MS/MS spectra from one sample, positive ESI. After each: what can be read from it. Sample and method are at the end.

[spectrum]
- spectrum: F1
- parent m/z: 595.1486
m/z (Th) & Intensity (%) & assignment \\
71.0496 & 4 & C4H7O+ \\
85.0274 & 6 & C4H5O2+ \\
129.0555 & 3 &  \\
147.0629 & 2 &  \\
287.0545 & 100 & C15H11O6+ \\
288.0574 & 15 &  \\
449.1086 & 49 & C21H21O11+ (loss of C9H6O2) \\
450.1119 & 12 &  \\
Assignment: Likely formula C30H26O13 ([M+H]+, ion C30H27O13+). Class: Flavonoids. Observed at 5.8 min.
Possible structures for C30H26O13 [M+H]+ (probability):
Tiliroside, O=C(C=Cc1ccc(O)cc1)OCC1OC(Oc2c(-c3ccc(O)cc3)oc3cc(O)cc(O)c3c2=O)C(O)C(O)C1O 10%
buddlenoid A, O=C(C=Cc1ccc(O)cc1)OCC1OC(Oc2cc(O)c3c(=O)c(O)c(-c4ccc(O)cc4)oc3c2)C(O)C(O)C1O 5%
O=C(C=Cc1ccc(O)cc1)OCC1OC(Oc2cc3c(O)cc(=O)cc-3oc2-c2ccc(O)c(O)c2)C(O)C(O)C1O 4%
7-O-(4-Hydroxycinnamoyl) astragalin, O=C(C=Cc1ccc(O)cc1)Oc1cc(O)c2c(=O)c(OC3OC(CO)C(O)C(O)C3O)c(-c3ccc(O)cc3)oc2c1 3%
something else 78%

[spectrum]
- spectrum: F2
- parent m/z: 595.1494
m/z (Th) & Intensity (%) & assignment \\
71.0491 & 4 & C4H7O+ \\
85.0279 & 6 & C4H5O2+ \\
129.0543 & 3 &  \\
287.0552 & 100 & C15H11O6+ \\
288.0590 & 17 &  \\
449.1078 & 48 & C21H21O11+ (loss of C9H6O2) \\
450.1121 & 14 &  \\
Assignment: Likely formula C30H26O13 ([M+H]+, ion C30H27O13+). Class: Flavonoids. Observed at 5.7 min.
Possible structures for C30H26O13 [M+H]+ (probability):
Tiliroside, O=C(C=Cc1ccc(O)cc1)OCC1OC(Oc2c(-c3ccc(O)cc3)oc3cc(O)cc(O)c3c2=O)C(O)C(O)C1O 10%
buddlenoid A, O=C(C=Cc1ccc(O)cc1)OCC1OC(Oc2cc(O)c3c(=O)c(O)c(-c4ccc(O)cc4)oc3c2)C(O)C(O)C1O 5%
O=C(C=Cc1ccc(O)cc1)OCC1OC(Oc2cc3c(O)cc(=O)cc-3oc2-c2ccc(O)c(O)c2)C(O)C(O)C1O 4%
7-O-(4-Hydroxycinnamoyl) astragalin, O=C(C=Cc1ccc(O)cc1)Oc1cc(O)c2c(=O)c(OC3OC(CO)C(O)C(O)C3O)c(-c3ccc(O)cc3)oc2c1 3%
something else 78%

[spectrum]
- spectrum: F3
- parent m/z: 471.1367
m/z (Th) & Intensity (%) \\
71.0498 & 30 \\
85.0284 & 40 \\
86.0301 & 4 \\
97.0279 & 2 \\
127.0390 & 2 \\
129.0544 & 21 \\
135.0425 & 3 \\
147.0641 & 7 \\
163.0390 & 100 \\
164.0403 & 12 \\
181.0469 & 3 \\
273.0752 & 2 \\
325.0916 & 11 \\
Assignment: Likely metal adduct ion. Observed at 5.8 min.

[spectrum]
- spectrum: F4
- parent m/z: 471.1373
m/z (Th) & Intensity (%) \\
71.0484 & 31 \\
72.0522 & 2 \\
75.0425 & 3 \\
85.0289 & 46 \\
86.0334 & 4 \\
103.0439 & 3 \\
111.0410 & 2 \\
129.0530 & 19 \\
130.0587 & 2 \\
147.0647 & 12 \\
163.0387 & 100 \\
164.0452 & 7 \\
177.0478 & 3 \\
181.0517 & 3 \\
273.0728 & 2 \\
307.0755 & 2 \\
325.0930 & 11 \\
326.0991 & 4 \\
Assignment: Likely metal adduct ion. Observed at 5.8 min.

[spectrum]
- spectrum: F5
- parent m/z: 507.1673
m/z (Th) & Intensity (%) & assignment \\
91.0445 & 5 &  \\
97.0372 & 8 &  \\
131.0470 & 36 &  \\
132.0533 & 5 &  \\
147.0432 & 7 & C9H7O2+ \\
177.0544 & 100 & C10H9O3+ \\
178.0592 & 22 &  \\
179.0598 & 6 &  \\
195.0701 & 8 &  \\
275.0984 & 5 & C8H19O10+ \\
293.1012 & 13 & C15H17O6+ \\
339.1157 & 50 &  \\
340.1153 & 8 &  \\
Assignment: Likely formula C21H30O14 ([M+H]+, ion C21H31O14+). A better scan would help confirm this. Observed at 7.7 min.

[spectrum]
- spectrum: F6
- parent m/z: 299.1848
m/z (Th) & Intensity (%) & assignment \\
67.0540 & 22 & C5H7+ \\
79.0539 & 34 & C6H7+ \\
81.0700 & 47 & C6H9+ \\
91.0547 & 59 & C7H7+ \\
93.0700 & 100 & C7H9+ \\
95.0867 & 42 & C7H11+ \\
105.0704 & 60 & C8H9+ (loss of C8H18O5) \\
107.0849 & 35 & C8H11+ (loss of C8H16O5) \\
117.0701 & 24 & C9H9+ (loss of C7H18O5) \\
119.0855 & 48 & C9H11+ (loss of C7H16O5) \\
121.1013 & 28 & C9H13+ (loss of C7H14O5) \\
131.0858 & 39 & C10H11+ (loss of C6H16O5) \\
133.1006 & 35 & C10H13+ (loss of C6H14O5) \\
137.0954 & 22 & C9H13O+ (loss of C7H14O4) \\
143.0849 & 29 & C11H11+ (loss of C5H16O5) \\
145.1012 & 39 & C11H13+ (loss of C5H14O5) \\
147.1166 & 42 & C11H15+ (loss of C5H12O5) \\
155.0845 & 23 & C12H11+ (loss of C4H16O5) \\
157.1009 & 42 & C12H13+ (loss of C4H14O5) \\
169.1014 & 24 & C13H13+ (loss of C3H14O5) \\
173.1312 & 24 & C13H17+ (loss of C3H10O5) \\
183.1168 & 22 & C14H15+ (loss of C2H12O5) \\
Assignment: Likely formula C16H26O5 ([M+H]+, ion C16H27O5+). Observed at 11.6 min.

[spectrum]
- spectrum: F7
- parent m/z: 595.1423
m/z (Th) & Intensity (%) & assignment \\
71.0490 & 3 &  \\
85.0274 & 5 & C4H5O2+ \\
129.0560 & 4 & C6H9O3+ \\
147.0645 & 2 &  \\
287.0557 & 100 & C15H11O6+ \\
288.0584 & 14 &  \\
289.0562 & 3 &  \\
449.1092 & 44 & C21H21O11+ (loss of C9H6O2) \\
450.1140 & 9 &  \\
Assignment: Likely formula C30H26O13 ([M+H]+, ion C30H27O13+). Observed at 5.8 min.
Possible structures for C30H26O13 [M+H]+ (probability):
Tiliroside, O=C(C=Cc1ccc(O)cc1)OCC1OC(Oc2c(-c3ccc(O)cc3)oc3cc(O)cc(O)c3c2=O)C(O)C(O)C1O 10%
buddlenoid A, O=C(C=Cc1ccc(O)cc1)OCC1OC(Oc2cc(O)c3c(=O)c(O)c(-c4ccc(O)cc4)oc3c2)C(O)C(O)C1O 5%
O=C(C=Cc1ccc(O)cc1)OCC1OC(Oc2cc3c(O)cc(=O)cc-3oc2-c2ccc(O)c(O)c2)C(O)C(O)C1O 4%
7-O-(4-Hydroxycinnamoyl) astragalin, O=C(C=Cc1ccc(O)cc1)Oc1cc(O)c2c(=O)c(OC3OC(CO)C(O)C(O)C3O)c(-c3ccc(O)cc3)oc2c1 3%
something else 78%

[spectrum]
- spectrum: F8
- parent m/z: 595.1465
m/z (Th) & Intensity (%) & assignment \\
71.0499 & 3 &  \\
85.0284 & 6 & C4H5O2+ \\
129.0560 & 4 & C6H9O3+ \\
287.0547 & 100 & C15H11O6+ \\
288.0598 & 15 &  \\
289.0615 & 2 &  \\
449.1081 & 49 & C21H21O11+ (loss of C9H6O2) \\
450.1104 & 11 &  \\
Assignment: Likely formula C30H26O13 ([M+H]+, ion C30H27O13+). Class: Flavonoids. Observed at 5.7 min.
Possible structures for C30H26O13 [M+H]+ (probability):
Tiliroside, O=C(C=Cc1ccc(O)cc1)OCC1OC(Oc2c(-c3ccc(O)cc3)oc3cc(O)cc(O)c3c2=O)C(O)C(O)C1O 10%
buddlenoid A, O=C(C=Cc1ccc(O)cc1)OCC1OC(Oc2cc(O)c3c(=O)c(O)c(-c4ccc(O)cc4)oc3c2)C(O)C(O)C1O 5%
O=C(C=Cc1ccc(O)cc1)OCC1OC(Oc2cc3c(O)cc(=O)cc-3oc2-c2ccc(O)c(O)c2)C(O)C(O)C1O 4%
7-O-(4-Hydroxycinnamoyl) astragalin, O=C(C=Cc1ccc(O)cc1)Oc1cc(O)c2c(=O)c(OC3OC(CO)C(O)C(O)C3O)c(-c3ccc(O)cc3)oc2c1 3%
something else 78%

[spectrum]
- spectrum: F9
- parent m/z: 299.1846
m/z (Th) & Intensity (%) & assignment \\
79.0544 & 29 & C6H7+ \\
81.0701 & 41 & C6H9+ \\
91.0545 & 52 & C7H7+ \\
93.0699 & 100 & C7H9+ \\
95.0857 & 41 & C7H11+ \\
105.0697 & 61 & C8H9+ (loss of C8H18O5) \\
107.0860 & 36 & C8H11+ (loss of C8H16O5) \\
117.0710 & 25 & C9H9+ (loss of C7H18O5) \\
119.0859 & 41 & C9H11+ (loss of C7H16O5) \\
121.1013 & 25 & C9H13+ (loss of C7H14O5) \\
131.0856 & 52 & C10H11+ (loss of C6H16O5) \\
133.1017 & 25 & C10H13+ (loss of C6H14O5) \\
137.0970 & 19 & C9H13O+ (loss of C7H14O4) \\
143.0865 & 22 & C11H11+ (loss of C5H16O5) \\
145.1006 & 31 & C11H13+ (loss of C5H14O5) \\
147.1146 & 35 &  \\
157.1012 & 28 & C12H13+ (loss of C4H14O5) \\
159.1160 & 20 & C12H15+ (loss of C4H12O5) \\
169.1018 & 24 & C13H13+ (loss of C3H14O5) \\
171.1168 & 22 & C13H15+ (loss of C3H12O5) \\
183.1177 & 19 & C14H15+ (loss of C2H12O5) \\
197.1319 & 20 & C15H17+ (loss of CH10O5) \\
Assignment: Likely formula C16H26O5 ([M+H]+, ion C16H27O5+). Observed at 11.6 min.

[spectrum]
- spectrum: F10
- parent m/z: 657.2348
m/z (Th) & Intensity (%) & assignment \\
123.0834 & 6 &  \\
127.0388 & 9 & C6H7O3+ \\
133.0671 & 79 &  \\
134.0704 & 9 &  \\
146.0328 & 5 &  \\
151.0750 & 85 & C9H11O2+ \\
152.0793 & 5 &  \\
169.0871 & 11 & C9H13O3+ \\
170.0857 & 4 &  \\
173.0456 & 7 & C7H9O5+ \\
177.0553 & 100 & C10H9O3+ \\
178.0576 & 14 &  \\
191.0665 & 5 &  \\
265.1330 & 6 &  \\
277.1012 & 7 & C22H13+ \\
293.1180 & 4 & C19H17O3+ \\
295.1173 & 32 & C15H19O6+ \\
295.1863 & 5 &  \\
296.1214 & 4 &  \\
301.1383 & 5 &  \\
313.1289 & 5 & C15H21O7+ \\
345.1437 & 5 &  \\
Assignment: Likely formula C30H40O16 ([M+H]+, ion C30H41O16+). Class: Prenol lipids. Observed at 7.2 min.

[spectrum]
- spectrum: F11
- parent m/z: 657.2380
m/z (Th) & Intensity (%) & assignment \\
83.0507 & 4 & C5H7O+ \\
95.0868 & 4 &  \\
107.0863 & 4 &  \\
123.0813 & 15 & C8H11O+ \\
129.0538 & 4 & C6H9O3+ \\
133.0662 & 85 & C9H9O+ \\
134.0694 & 12 &  \\
151.0752 & 97 & C9H11O2+ \\
152.0797 & 8 &  \\
169.0880 & 8 &  \\
173.0422 & 5 & C7H9O5+ \\
177.0550 & 100 & C10H9O3+ \\
178.0588 & 9 &  \\
191.0749 & 5 &  \\
196.0929 & 5 &  \\
239.1086 & 4 &  \\
277.0975 & 5 &  \\
295.1204 & 28 & C15H19O6+ \\
313.1285 & 14 & C15H21O7+ \\
399.1574 & 4 &  \\
463.1898 & 7 &  \\
464.2185 & 4 &  \\
Assignment: Likely formula C30H40O16 ([M+H]+, ion C30H41O16+). Class: Prenol lipids. Observed at 7.2 min.

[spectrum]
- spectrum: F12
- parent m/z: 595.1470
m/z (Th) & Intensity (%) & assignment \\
71.0478 & 3 &  \\
85.0285 & 6 & C4H5O2+ \\
129.0558 & 6 & C6H9O3+ \\
147.0632 & 3 &  \\
287.0553 & 100 & C15H11O6+ \\
288.0564 & 14 &  \\
289.0551 & 3 &  \\
449.1086 & 53 & C21H21O11+ (loss of C9H6O2) \\
450.1090 & 13 &  \\
451.1090 & 2 &  \\
595.1533 & 2 &  \\
Assignment: Likely formula C30H26O13 ([M+H]+, ion C30H27O13+). Observed at 5.7 min.
Possible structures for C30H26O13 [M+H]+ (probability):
Tiliroside, O=C(C=Cc1ccc(O)cc1)OCC1OC(Oc2c(-c3ccc(O)cc3)oc3cc(O)cc(O)c3c2=O)C(O)C(O)C1O 10%
buddlenoid A, O=C(C=Cc1ccc(O)cc1)OCC1OC(Oc2cc(O)c3c(=O)c(O)c(-c4ccc(O)cc4)oc3c2)C(O)C(O)C1O 5%
O=C(C=Cc1ccc(O)cc1)OCC1OC(Oc2cc3c(O)cc(=O)cc-3oc2-c2ccc(O)c(O)c2)C(O)C(O)C1O 4%
7-O-(4-Hydroxycinnamoyl) astragalin, O=C(C=Cc1ccc(O)cc1)Oc1cc(O)c2c(=O)c(OC3OC(CO)C(O)C(O)C3O)c(-c3ccc(O)cc3)oc2c1 3%
something else 78%

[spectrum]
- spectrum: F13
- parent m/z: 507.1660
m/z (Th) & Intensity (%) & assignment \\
127.0385 & 8 & C6H7O3+ \\
131.0524 & 30 &  \\
177.0560 & 100 & C10H9O3+ \\
178.0578 & 18 &  \\
195.0713 & 5 &  \\
275.0999 & 7 & C8H19O10+ \\
293.1001 & 22 & C15H17O6+ \\
339.1046 & 30 & C16H19O8+ (loss of C5H12O6) \\
Assignment: Likely formula C21H30O14 ([M+H]+, ion C21H31O14+). A better scan would help confirm this. Observed at 7.7 min.

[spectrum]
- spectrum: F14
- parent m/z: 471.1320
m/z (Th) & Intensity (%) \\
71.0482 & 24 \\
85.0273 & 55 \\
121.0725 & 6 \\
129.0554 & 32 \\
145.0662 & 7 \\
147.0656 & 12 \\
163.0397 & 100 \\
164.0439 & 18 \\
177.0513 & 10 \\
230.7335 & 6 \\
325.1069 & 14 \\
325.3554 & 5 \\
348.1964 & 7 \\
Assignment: Likely metal adduct ion. Observed at 5.6 min.

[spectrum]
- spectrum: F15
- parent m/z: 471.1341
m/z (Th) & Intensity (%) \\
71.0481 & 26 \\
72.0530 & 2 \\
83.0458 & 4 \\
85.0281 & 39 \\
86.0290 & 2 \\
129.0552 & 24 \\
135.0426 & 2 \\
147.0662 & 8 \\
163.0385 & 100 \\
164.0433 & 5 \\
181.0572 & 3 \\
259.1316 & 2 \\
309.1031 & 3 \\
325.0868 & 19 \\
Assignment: Likely metal adduct ion. Observed at 5.8 min.

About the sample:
Organism or sample type: Eremophila micrantha
Instrument: micrOTOF-Q II
Material: leaf extract
Phylogenetic clade: h
Setting: eremean
Title: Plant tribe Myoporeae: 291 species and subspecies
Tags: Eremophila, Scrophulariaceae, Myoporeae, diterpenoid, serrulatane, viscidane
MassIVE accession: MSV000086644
